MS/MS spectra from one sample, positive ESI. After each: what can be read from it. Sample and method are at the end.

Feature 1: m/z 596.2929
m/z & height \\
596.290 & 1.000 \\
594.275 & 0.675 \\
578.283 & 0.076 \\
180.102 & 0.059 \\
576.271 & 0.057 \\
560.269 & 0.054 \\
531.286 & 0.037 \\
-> Neutral losses: H2O to 578.283. Formula candidates: C26H46NO14+, score 0.88. The first would be C26H45NO14 as [M+H]+. If C26H46NO14+: fragments: 578.283 C26H44NO13+, 560.269 C26H42NO12+, 180.102 C10H14NO2+. Retention 5.5 min.

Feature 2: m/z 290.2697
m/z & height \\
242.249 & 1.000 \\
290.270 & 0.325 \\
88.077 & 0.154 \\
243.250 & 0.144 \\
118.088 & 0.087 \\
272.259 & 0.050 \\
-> C16H36NO3+; most likely C16H35NO3 as [M+H]+. No structure assigned. Likely class: Organonitrogen compounds. Estimated probability 0.81. Retention 5.6 min.
Structure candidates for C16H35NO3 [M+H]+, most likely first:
  46% N,N-bis(2-hydroxyethyl)dodecan-1-amine oxide, CCCCCCCCCCCC[N+]([O-])(CCO)CCO
  54% other
Peak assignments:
  88.077 = C4H10NO+
  118.088 = C5H12NO2+
  242.249 = C15H32NO+ loss of CH4O2
  272.259 = C16H34NO2+ loss of H2O
  290.270 = C16H36NO3+ (precursor)

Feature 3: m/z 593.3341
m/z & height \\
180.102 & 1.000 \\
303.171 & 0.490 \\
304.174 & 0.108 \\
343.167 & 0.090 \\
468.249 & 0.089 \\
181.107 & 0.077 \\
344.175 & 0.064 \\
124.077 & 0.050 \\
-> Tentatively Urobilinogen, CCC1=C(C)C(Cc2[nH]c(Cc3[nH]c(CC4NC(=O)C(C)=C4CC)c(C)c3CCC(=O)O)c(CCC(=O)O)c2C)NC1=O (C33H44N4O6, [M+H]+). Likely class: Tetrapyrroles and derivatives. Estimated probability 0.65. Retention 5.7 min.
Structure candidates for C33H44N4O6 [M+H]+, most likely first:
  65% Urobilinogen, CCC1=C(C)C(Cc2[nH]c(Cc3[nH]c(CC4NC(=O)C(C)=C4CC)c(C)c3CCC(=O)O)c(CCC(=O)O)c2C)NC1=O
  6% CCC1=C(C)C(Cc2[nH]c(Cc3[nH]c(CC4NC(=O)C(CC)=C4C)c(C)c3CCC(=O)O)c(CCC(=O)O)c2C)NC1=O
  29% other
Peak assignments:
  124.077 = C7H10NO+
  180.102 = C10H14NO2+
  303.171 = C17H23N2O3+
  343.167 = C19H23N2O4+
  468.249 = C26H34N3O5+

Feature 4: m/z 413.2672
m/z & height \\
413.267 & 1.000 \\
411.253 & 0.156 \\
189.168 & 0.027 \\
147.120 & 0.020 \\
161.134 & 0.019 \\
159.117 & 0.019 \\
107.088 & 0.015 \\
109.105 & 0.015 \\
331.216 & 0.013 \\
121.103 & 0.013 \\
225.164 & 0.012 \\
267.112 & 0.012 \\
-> Ion formula C24H38NaO4+; adduct and structure open. A better scan would help confirm this. Retention 5.8 min.

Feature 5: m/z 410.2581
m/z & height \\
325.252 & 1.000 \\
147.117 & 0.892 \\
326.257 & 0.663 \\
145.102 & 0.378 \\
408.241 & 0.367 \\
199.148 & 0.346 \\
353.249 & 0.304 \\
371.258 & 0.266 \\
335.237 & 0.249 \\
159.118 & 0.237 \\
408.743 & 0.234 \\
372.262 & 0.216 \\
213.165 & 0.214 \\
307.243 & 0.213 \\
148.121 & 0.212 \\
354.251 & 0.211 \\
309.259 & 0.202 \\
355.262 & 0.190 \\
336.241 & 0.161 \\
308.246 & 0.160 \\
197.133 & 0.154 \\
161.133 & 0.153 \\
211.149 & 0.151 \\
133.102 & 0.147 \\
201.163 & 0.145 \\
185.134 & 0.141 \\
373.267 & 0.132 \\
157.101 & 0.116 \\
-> Low-mass fragments fit 161.133 C12H17+, 159.118 C12H15+, 147.117 C11H15+, 145.102 C11H13+, 133.102 C10H13+. Retention 6.0 min.

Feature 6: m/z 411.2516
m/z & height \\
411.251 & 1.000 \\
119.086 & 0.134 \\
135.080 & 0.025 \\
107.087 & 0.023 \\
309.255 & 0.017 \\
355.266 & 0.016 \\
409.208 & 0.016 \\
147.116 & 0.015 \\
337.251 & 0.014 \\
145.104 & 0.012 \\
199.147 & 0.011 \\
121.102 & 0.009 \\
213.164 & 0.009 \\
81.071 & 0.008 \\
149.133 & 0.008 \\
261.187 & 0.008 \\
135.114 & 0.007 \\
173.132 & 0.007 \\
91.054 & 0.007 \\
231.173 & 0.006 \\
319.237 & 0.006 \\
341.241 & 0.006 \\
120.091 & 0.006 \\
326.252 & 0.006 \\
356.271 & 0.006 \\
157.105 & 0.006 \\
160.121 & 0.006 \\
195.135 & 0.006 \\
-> Tentatively 3,12-Diketocholanic acid, CC(CCC(=O)O)C1CCC2C3CCC4CC(=O)CCC4(C)C3CC(=O)C12C (C24H36O4, [M+Na]+). Estimated probability 0.53. Retention 6.1 min.
Structure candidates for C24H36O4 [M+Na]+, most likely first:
  53% 3,12-Diketocholanic acid, CC(CCC(=O)O)C1CCC2C3CCC4CC(=O)CCC4(C)C3CC(=O)C12C
  11% 3,7-Diketocholanic acid, CC(CCC(=O)O)C1CCC2C3C(=O)CC4CC(=O)CCC4(C)C3CCC12C
  9% 3,6-Diketocholanic acid, CC(CCC(=O)O)C1CCC2C3CC(=O)C4CC(=O)CCC4(C)C3CCC12C
  27% other
Peak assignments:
  81.071 = C6H9+
  91.054 = C7H7+
  107.087 = C8H11+
  119.086 = C9H11+
  121.102 = C9H13+
  149.133 = C11H17+
  195.135 = C10H20NaO2+
  231.173 = C14H24NaO+
  261.187 = C17H25O2+
  337.251 = C22H34NaO+ loss of C2H2O3
  411.251 = C24H36NaO4+ (precursor)

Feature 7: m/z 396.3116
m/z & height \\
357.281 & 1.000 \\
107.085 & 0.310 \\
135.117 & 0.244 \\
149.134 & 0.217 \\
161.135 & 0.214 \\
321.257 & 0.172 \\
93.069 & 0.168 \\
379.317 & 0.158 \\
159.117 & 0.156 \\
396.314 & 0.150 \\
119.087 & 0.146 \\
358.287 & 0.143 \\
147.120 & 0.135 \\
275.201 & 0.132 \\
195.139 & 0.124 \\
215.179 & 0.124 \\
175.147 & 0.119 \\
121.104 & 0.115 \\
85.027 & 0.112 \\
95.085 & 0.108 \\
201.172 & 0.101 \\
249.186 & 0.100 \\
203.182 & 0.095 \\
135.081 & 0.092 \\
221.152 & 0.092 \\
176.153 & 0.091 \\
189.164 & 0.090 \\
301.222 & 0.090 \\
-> Ion formula C23H42NO4+; adduct and structure open. A better scan would help confirm this. Retention 6.3 min.

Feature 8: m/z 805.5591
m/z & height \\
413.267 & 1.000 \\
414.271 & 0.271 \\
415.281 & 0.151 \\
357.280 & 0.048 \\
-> Tentatively CC(CCC(=O)O)C1CCC2C3C(O)CC4CC(OC(=O)CCC(C)C5CCC6C7C(O)CC8CC(O)CCC8(C)C7CC(O)C56C)CCC4(C)C3CCC12C or a related isomer (C48H78O8, [M+Na]+). This ion alone may not settle the call. Estimated probability 0.50. Retention 6.3 min.
Peak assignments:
  413.267 = C24H38NaO4+
  415.281 = C24H40NaO4+

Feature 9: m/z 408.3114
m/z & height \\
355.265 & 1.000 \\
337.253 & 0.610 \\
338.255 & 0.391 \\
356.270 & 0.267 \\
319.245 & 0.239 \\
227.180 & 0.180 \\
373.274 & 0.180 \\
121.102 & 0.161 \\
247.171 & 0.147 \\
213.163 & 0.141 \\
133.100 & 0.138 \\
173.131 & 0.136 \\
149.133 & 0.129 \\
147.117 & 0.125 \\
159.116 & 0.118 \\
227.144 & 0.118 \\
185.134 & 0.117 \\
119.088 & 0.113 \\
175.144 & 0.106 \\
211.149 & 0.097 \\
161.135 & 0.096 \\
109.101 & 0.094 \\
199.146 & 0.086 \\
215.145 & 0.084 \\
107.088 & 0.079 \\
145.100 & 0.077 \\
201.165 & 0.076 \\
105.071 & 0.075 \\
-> Tentatively 7alpha-hydroxy-3-oxo-5beta-cholan-24-oate, CC(CCC(=O)O)C1CCC2C3C(O)CC4CC(=O)CCC4(C)C3CCC12C or a related isomer (C24H38O4, [M+NH4]+). Likely class: Steroids and steroid derivatives. Estimated probability 0.66. Retention 6.4 min.
Structure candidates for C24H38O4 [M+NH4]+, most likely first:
  40% 7alpha-hydroxy-3-oxo-5beta-cholan-24-oate, CC(CCC(=O)O)C1CCC2C3C(O)CC4CC(=O)CCC4(C)C3CCC12C
  24% 12alpha-hydroxy-3-oxo-5beta-cholan-24-oate, CC(CCC(=O)O)C1CCC2C3CCC4CC(=O)CCC4(C)C3CC(O)C12C
  6% 3beta-Hydroxy-11-oxo-5beta-cholan-24-oic Acid, CC(CCC(=O)O)C1CCC2C3CCC4CC(O)CCC4(C)C3C(=O)CC12C
  5% CC(CCC(=O)O)C1CCC2C3CC(=O)C4CC(O)CCC4(C)C3CCC12C
  25% other
Peak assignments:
  105.071 = C8H9+
  109.101 = C8H13+
  121.102 = C9H13+
  147.117 = C11H15+
  149.133 = C11H17+
  185.134 = C14H17+
  201.165 = C15H21+
  211.149 = C16H19+
  215.145 = C15H19O+
  247.171 = C16H23O2+
  319.245 = C24H31+ loss of H11NO4
  337.253 = C24H33O+ loss of H9NO3
  355.265 = C24H35O2+ loss of 2 H2O + NH3
  373.274 = C24H37O3+ loss of H2O + NH3

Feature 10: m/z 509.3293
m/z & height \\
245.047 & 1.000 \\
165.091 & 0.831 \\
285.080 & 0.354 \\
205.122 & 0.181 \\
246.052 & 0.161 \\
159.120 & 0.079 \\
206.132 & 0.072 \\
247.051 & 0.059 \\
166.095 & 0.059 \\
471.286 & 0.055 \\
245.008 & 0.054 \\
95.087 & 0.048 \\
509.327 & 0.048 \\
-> C29H49O5S+; most likely C29H48O5S as [M+H]+. No structure assigned. Estimated probability 0.88. Retention 6.9 min.
Structure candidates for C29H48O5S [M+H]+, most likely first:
  10% Cc1c(C)c2c(c(C)c1OS(=O)(=O)O)CCC(C)(C=CCC(C)CCCC(C)CCCC(C)C)O2 (in silico)
  90% other
Peak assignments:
  95.087 = C7H11+
  159.120 = C9H19S+
  165.091 = C10H13O2+
  205.122 = C13H17O2+
  285.080 = C13H17O5S+
  509.327 = C29H49O5S+ (precursor)

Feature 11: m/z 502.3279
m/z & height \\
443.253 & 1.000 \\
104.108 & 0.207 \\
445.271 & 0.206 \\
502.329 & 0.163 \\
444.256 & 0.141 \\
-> C24H50NNaO6P+; most likely C24H50NO6P as [M+Na]+. No structure assigned. Likely class: Glycerophospholipids. Estimated probability 0.99. Retention 7.0 min.
Peak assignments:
  104.108 = C5H14NO+
  443.253 = C21H41NaO6P+ loss of C3H9N
  445.271 = C21H43NaO6P+ loss of C3H7N
  502.329 = C24H50NNaO6P+ (precursor)

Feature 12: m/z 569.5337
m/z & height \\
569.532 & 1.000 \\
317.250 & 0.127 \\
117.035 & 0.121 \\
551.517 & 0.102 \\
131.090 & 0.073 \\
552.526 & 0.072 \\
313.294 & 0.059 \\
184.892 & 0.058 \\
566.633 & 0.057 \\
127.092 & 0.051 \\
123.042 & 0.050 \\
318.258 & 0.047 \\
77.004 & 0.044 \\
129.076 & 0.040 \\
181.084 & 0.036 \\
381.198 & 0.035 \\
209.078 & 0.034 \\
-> Best ion formula, uncertain: C39H69O2+. A better scan would help confirm this. Retention 8.6 min.

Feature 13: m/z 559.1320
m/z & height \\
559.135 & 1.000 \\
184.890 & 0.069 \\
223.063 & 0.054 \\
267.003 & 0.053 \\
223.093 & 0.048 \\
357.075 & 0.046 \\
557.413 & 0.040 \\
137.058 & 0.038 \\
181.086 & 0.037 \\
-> Likely siloxane background ion. A better scan would help confirm this. Estimated probability 0.93. Retention 8.7 min.

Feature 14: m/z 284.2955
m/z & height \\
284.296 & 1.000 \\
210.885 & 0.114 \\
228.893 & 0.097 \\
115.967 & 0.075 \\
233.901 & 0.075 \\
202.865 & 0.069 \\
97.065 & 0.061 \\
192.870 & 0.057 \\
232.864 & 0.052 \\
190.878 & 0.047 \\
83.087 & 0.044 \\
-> Likely inorganic or metal-containing ion. Estimated probability 0.80. Retention 8.7 min.

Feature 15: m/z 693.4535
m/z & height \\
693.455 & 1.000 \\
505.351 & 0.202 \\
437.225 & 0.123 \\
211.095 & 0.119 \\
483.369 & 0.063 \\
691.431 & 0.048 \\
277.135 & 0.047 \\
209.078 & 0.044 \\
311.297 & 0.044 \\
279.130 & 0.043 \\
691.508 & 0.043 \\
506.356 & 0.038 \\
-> Best ion formula, uncertain: C37H66NaO10+. Retention 9.2 min.
Peak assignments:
  211.095 = C9H16NaO4+
  311.297 = C20H39O2+
  505.351 = C28H50NaO6+
  693.455 = C37H66NaO10+ (precursor)

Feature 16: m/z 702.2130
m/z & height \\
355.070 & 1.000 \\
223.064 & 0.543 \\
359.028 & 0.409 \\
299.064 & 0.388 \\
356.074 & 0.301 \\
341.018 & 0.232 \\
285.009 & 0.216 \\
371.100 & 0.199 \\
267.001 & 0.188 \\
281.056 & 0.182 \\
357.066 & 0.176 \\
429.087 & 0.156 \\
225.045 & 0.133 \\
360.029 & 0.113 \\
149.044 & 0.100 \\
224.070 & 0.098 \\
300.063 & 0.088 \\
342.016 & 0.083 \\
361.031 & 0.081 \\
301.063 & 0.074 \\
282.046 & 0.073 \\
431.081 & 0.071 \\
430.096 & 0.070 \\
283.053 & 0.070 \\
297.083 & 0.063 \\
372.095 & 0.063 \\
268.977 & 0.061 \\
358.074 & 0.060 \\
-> Likely siloxane background ion. Estimated probability 0.95. Retention 9.7 min.

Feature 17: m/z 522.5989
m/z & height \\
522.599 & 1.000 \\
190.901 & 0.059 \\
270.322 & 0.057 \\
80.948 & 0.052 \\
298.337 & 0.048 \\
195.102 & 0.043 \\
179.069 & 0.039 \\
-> Best ion formula, uncertain: C36H76N+. Retention 9.9 min.

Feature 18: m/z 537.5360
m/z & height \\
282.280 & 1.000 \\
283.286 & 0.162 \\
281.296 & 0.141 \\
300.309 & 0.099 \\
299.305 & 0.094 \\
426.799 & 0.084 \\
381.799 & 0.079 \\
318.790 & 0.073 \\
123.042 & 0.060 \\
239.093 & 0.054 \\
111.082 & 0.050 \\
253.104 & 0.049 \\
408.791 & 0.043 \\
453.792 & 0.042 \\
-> Tentatively N-[2-(hexadecanoylamino)ethyl]hexadecanamide, CCCCCCCCCCCCCCCC(=O)NCCNC(=O)CCCCCCCCCCCCCCC or a related isomer (C34H68N2O2, [M+H]+). Likely class: Fatty Acyls. A better scan would help confirm this. Estimated probability 0.59. Retention 9.9 min.
Structure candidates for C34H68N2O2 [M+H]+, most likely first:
  59% N-[2-(hexadecanoylamino)ethyl]hexadecanamide, CCCCCCCCCCCCCCCC(=O)NCCNC(=O)CCCCCCCCCCCCCCC
  41% other
Peak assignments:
  111.082 = C7H11O+
  281.296 = C18H37N2+
  282.280 = C18H36NO+

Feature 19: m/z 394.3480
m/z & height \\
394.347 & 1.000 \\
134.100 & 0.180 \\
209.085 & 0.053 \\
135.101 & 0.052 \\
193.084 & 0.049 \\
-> Best ion formula, uncertain: C28H44N+. Retention 10.1 min.

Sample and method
Organism or sample type: Acinonyx jubatus
Acquired on: maXis
Preparation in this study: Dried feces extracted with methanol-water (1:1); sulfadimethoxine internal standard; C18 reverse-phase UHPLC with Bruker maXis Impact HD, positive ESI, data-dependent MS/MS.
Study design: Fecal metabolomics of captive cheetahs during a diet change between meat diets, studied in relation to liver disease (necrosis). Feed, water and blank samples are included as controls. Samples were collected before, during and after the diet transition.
Material: feces
Health: healthy
Time: DAY 2
Treatment: diet change to new meat diet
Method: C18 positive ESI maXis
Dataset: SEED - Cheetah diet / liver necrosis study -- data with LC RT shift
